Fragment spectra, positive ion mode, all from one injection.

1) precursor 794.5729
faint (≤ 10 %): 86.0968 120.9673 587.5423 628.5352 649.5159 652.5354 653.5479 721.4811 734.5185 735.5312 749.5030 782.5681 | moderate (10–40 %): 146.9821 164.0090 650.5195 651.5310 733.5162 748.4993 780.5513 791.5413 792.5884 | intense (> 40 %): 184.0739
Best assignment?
Tentative composition C45H81NO8P+. A better scan would help confirm this. RT 573 s.
Peak assignments: 86.0968: C5H12N+ | 184.0739: C5H15NO4P+ | 587.5423: C39H71O3+ | 721.4811: C41H70O8P+ | 733.5162: C43H74O7P+ | 735.5312: C43H76O7P+ | 780.5513: C44H79NO8P+

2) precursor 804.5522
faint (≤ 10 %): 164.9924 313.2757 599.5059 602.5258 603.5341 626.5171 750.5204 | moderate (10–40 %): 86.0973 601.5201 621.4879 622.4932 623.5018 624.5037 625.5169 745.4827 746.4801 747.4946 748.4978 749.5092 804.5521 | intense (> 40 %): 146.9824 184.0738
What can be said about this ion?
Tentative composition C46H79NO8P+. Likely class: Glycerophospholipids. A better scan would help confirm this. RT 574 s.
Peak assignments: 86.0973: C5H12N+ | 184.0738: C5H15NO4P+ | 599.5059: C39H67O4+ | 601.5201: C39H69O4+ | 603.5341: C39H71O4+ | 745.4827: C43H70O8P+ | 746.4801: C42H69NO8P+ | 747.4946: C43H72O8P+ | 749.5092: C43H74O8P+ | 750.5204: C46H73NO5P+ | 804.5521: C46H79NO8P+ precursor

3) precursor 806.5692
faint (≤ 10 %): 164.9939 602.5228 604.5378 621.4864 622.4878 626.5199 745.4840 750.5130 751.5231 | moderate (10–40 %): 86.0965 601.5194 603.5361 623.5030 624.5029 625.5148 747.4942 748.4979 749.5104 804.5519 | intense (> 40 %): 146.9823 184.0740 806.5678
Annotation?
The ion is C46H81NO8P+. Likely class: Glycerophospholipids. RT 584 s.
Peak assignments: 86.0965: C5H12N+ | 164.9939: C4H6O5P+ | 184.0740: C5H15NO4P+ | 601.5194: C39H69O4+ | 603.5361: C39H71O4+ | 747.4942: C43H72O8P+ | 749.5104: C43H74O8P+ | 751.5231: C43H76O8P+ | 806.5678: C46H81NO8P+ precursor

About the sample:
Species: Mus musculus
Acquired on: impact
Preparation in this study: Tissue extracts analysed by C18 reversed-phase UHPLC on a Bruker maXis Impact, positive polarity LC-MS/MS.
Sample metadata: material: vagina; method: C18 RP-UHPLC positive maXis Impact
Tags: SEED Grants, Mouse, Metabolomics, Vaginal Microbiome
